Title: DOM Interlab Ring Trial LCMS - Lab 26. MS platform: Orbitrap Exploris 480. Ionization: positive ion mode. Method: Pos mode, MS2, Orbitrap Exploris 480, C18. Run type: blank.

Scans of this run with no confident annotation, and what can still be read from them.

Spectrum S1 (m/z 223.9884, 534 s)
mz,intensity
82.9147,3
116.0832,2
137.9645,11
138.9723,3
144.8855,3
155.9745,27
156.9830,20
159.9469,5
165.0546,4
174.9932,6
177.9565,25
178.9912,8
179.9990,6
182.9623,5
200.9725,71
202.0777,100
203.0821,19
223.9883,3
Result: Reads as metal adduct ion.

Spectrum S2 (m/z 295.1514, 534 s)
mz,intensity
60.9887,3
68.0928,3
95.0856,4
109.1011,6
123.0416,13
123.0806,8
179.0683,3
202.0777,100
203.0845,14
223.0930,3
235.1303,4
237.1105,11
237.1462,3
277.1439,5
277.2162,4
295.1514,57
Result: Probably not a sample metabolite as such: magnesium adduct ion, MgC16H24O2Na+.

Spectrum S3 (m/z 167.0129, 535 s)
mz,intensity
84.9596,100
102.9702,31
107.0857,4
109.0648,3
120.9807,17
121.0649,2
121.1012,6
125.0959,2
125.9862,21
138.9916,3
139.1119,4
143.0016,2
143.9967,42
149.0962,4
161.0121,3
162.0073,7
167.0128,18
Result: Reads as inorganic or metal-containing ion.

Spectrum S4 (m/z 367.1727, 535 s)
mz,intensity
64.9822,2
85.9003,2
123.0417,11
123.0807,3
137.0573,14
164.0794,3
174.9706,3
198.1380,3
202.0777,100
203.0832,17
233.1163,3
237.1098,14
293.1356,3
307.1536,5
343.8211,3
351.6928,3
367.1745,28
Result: Tentative composition C17H28NaO7+. A better scan would help confirm this.

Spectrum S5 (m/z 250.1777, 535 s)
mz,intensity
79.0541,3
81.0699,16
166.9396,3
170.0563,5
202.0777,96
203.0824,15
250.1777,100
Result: Composition C13H25NNaO2+; not identified further. This ion alone may not settle the call.

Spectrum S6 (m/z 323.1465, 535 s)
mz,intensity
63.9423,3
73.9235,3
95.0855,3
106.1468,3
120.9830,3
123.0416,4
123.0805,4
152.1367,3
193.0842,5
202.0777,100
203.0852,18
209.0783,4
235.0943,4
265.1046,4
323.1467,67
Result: Composition C15H24NaO6+; not identified further. This ion alone may not settle the call. Some main peaks are unassigned, so the spectrum may be mixed.

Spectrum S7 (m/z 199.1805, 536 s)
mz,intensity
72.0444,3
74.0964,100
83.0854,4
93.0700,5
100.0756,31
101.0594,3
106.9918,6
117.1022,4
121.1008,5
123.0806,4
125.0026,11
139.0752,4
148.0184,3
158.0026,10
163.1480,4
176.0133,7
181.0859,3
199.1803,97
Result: [M+H]+ of C11H22N2O; a weak lead is 3-cyclohexyl-1,1-diethylurea, CCN(CC)C(=O)NC1CCCCC1 or something close to it.
Chance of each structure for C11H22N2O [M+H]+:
  3-cyclohexyl-1,1-diethylurea, CCN(CC)C(=O)NC1CCCCC1 0.47
  none of these 0.53
Fragment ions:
  m/z 199.1803 C11H23N2O+ precursor
  m/z 121.1008 C9H13+ (loss of C2H10N2O)
  m/z 100.0756 C5H10NO+ (loss of C6H13N)
  m/z 93.0700 C7H9+
  m/z 83.0854 C6H11+
  m/z 74.0964 C4H12N+

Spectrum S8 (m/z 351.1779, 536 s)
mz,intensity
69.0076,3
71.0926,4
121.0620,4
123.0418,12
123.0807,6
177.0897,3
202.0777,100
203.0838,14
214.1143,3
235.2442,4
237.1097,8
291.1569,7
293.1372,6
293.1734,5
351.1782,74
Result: Tentative composition C17H28NaO6+.

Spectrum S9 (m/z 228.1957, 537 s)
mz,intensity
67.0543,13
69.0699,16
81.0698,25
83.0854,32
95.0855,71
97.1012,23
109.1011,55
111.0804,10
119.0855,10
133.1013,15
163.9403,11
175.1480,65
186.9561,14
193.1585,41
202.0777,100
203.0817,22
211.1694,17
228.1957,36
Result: Composition C13H26NO2+; not identified further.
Fragment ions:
  m/z 228.1957 C13H26NO2+ precursor
  m/z 211.1694 C13H23O2+ (loss of NH3)
  m/z 193.1585 C13H21O+ (loss of H2O + NH3)
  m/z 175.1480 C13H19+ (loss of 2 H2O + NH3)
  m/z 133.1013 C10H13+ (loss of C3H13NO2)
  m/z 119.0855 C9H11+
  m/z 111.0804 C7H11O+
  m/z 109.1011 C8H13+
  m/z 97.1012 C7H13+
  m/z 95.0855 C7H11+
  m/z 83.0854 C6H11+
  m/z 81.0698 C6H9+
  m/z 69.0699 C5H9+
  m/z 67.0543 C5H7+

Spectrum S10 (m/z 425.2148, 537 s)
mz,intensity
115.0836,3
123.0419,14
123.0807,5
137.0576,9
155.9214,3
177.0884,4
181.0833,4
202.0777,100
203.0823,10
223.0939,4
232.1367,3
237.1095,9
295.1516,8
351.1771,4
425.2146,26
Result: Tentative composition C20H34NaO8+. The call may need more than this one scan.
Fragment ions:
  m/z 425.2146 C20H34NaO8+ precursor
  m/z 351.1771 C17H28NaO6+ (loss of C3H6O2)
  m/z 295.1516 C14H24NaO5+
  m/z 237.1095 C11H18NaO4+
  m/z 223.0939 C10H16NaO4+
  m/z 137.0576 C6H10NaO2+
  m/z 123.0807 C8H11O+
  m/z 123.0419 C5H8NaO2+

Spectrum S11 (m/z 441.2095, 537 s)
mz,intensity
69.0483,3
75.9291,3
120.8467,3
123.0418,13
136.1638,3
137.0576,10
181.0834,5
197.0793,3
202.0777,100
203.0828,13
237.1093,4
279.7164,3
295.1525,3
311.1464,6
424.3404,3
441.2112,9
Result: Candidate ion formulas, none certain: C20H34NaO9+, score 0.60. If right, neutral C20H34O9, [M+Na]+. If C20H34NaO9+: fragment formulas: 311.1464 C14H24NaO6+, 181.0834 C8H14NaO3+, 137.0576 C6H10NaO2+, 123.0418 C5H8NaO2+.

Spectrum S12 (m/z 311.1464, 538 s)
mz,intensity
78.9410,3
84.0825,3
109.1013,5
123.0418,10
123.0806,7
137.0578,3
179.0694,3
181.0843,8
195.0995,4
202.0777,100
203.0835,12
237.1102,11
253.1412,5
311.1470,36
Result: Tentative composition C14H24NaO6+. The call may need more than this one scan. Some main peaks are unassigned, so the spectrum may be mixed.

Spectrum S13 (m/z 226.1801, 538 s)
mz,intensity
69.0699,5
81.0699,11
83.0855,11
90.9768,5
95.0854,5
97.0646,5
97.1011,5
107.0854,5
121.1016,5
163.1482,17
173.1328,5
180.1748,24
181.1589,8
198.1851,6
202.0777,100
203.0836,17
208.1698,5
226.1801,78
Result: Composition C13H24NO2+; not identified further.

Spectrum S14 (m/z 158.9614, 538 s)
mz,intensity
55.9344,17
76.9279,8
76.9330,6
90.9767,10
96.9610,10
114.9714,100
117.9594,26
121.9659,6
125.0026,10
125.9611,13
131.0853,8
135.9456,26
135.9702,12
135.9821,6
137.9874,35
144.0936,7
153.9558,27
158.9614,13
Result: Reads as inorganic or metal-containing ion.

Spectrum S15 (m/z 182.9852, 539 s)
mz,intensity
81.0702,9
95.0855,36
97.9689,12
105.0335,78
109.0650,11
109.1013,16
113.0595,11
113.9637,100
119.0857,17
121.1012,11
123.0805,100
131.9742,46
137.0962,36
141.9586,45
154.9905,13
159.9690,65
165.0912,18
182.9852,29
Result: Probably not a sample metabolite as such: iron adduct ion, FeC5H7N2O2+.
